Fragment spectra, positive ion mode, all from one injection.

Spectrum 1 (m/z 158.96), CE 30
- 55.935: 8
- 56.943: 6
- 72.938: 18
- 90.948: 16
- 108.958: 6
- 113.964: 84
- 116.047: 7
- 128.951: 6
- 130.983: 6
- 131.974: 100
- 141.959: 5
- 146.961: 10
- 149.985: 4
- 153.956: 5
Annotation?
Reads as inorganic or metal-containing ion. Retention time: 82 s.

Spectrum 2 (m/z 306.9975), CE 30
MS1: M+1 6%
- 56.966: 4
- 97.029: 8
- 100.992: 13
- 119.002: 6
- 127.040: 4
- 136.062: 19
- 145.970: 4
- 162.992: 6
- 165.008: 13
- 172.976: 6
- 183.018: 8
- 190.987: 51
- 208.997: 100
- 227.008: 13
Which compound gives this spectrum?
Likely calcium adduct ion: CaC8H11O10+. Retention time: 82 s.

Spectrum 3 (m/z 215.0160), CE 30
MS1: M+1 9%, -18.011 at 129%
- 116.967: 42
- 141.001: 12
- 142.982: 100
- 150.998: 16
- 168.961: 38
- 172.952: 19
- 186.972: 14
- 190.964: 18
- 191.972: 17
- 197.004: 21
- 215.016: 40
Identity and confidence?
Reads as inorganic or metal-containing ion. Retention time: 83 s.

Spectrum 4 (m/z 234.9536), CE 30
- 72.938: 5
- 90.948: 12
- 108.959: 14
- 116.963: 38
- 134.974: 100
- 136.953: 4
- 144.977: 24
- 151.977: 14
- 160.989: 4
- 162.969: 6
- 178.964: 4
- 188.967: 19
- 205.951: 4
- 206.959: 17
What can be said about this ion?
Reads as inorganic or metal-containing ion. Retention time: 82 s.

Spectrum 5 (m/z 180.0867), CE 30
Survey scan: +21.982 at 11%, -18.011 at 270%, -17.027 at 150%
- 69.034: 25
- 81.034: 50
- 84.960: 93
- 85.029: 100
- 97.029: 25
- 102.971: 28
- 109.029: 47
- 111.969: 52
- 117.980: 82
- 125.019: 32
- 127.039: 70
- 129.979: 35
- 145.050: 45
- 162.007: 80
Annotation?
Unknown. Retention time: 82 s.

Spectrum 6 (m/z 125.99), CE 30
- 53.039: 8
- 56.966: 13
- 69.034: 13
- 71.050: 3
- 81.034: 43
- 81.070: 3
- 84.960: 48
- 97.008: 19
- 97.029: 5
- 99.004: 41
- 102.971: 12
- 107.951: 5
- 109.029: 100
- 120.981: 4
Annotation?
Unknown. Retention time: 84 s.

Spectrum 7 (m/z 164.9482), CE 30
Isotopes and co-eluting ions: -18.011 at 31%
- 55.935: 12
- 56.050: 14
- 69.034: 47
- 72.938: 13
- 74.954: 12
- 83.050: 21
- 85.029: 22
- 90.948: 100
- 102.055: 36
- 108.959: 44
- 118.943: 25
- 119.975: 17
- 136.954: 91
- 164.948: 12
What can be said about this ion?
Reads as inorganic or metal-containing ion. A better scan would help confirm this. Retention time: 84 s.

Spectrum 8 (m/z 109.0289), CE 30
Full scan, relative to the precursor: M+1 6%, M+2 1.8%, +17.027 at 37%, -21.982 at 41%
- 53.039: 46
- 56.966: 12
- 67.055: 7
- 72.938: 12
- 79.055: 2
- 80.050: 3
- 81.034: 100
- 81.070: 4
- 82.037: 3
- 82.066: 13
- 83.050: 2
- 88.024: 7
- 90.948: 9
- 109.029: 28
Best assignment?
By mass alone: 81.034 C5H5O+, 53.039 C4H5+. Retention time: 83 s.

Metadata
Organism or sample type: Zea mays
Acquired on: Thermo Q Exactive Orbitrap
Method: positive mode
Material: Maize kernel
Treatment: control temperature (normal day / normal night)
Time: 16 days after pollination
Run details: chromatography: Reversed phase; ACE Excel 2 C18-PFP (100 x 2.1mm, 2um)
Project: 2014 Biotron Experiment Metabolites
